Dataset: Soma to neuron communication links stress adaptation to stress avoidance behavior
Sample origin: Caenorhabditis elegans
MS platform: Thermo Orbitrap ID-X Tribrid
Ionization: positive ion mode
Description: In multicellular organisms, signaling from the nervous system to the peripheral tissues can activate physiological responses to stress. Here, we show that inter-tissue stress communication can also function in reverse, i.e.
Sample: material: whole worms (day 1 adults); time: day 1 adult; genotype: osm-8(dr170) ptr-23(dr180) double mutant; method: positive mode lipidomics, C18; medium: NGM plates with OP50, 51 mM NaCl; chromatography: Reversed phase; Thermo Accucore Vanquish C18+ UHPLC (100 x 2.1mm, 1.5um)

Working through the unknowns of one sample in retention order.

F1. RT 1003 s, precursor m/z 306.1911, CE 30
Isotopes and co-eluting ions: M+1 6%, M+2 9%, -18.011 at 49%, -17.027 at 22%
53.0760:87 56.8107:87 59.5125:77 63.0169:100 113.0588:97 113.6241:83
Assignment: Tentative composition C14H28NO6+. This scan alone may not settle the call. Some main peaks are unassigned, so the spectrum may be mixed.

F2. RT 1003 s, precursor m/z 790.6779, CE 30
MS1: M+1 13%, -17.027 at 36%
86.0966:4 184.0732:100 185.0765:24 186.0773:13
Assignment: Tentative composition C44H93N3O6P+. Another ion of the same compound would help confirm this.
Assigned peaks: 86.0966 = C5H12N+ | 184.0732 = C5H15NO4P+

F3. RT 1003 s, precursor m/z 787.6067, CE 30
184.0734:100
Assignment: Ion formula C44H85NO8P+; adduct and structure open. The selected precursor is its M+1 isotope peak. The spectrum may be mixed.

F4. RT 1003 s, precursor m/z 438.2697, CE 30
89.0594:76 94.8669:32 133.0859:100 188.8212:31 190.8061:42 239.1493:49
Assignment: Tentative composition C20H40NO9+. This spectrum alone may not be enough to confirm it. The spectrum may be mixed.
Assigned peaks: 89.0594 = C4H9O2+ | 133.0859 = C6H13O3+ | 239.1493 = C10H23O6+ (loss of C10H17NO3)

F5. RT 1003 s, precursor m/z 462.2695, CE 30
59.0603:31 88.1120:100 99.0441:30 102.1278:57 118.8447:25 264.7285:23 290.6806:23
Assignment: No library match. No confident formula. By mass alone: 102.1278 C6H16N+, 99.0441 C5H7O2+, 88.1120 C5H14N+, 59.0603 C2H7N2+. The spectrum may be mixed.

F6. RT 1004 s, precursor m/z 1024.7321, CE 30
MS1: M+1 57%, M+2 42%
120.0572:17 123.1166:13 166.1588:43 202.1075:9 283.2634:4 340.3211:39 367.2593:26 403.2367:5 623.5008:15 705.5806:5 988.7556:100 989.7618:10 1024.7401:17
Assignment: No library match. No confident formula. Precursor loses HCl to 988.7556. By mass alone: 166.1588 C11H20N+, 123.1166 C9H15+.

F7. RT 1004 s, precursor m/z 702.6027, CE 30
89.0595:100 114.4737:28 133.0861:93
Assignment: Tentative composition C44H80NO5+. This scan alone may not settle the call. The spectrum may be mixed.
Ranked candidates for C44H79NO5 [M+H]+: Aramchol, CCCCCCCCCCCCCCCCCCCC(=O)NC1CCC2(C)C(C1)CC(O)C1C2CC(O)C2(C)C(C(C)CCC(=O)O)CCC12 (14%) | none of these (86%)

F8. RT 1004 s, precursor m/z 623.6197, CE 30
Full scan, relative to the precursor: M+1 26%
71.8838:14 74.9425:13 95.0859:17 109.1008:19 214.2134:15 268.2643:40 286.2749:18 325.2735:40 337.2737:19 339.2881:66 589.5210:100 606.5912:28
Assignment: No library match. No confident formula. Precursor loses NH3 to 606.5912. By mass alone: 109.1008 C8H13+.
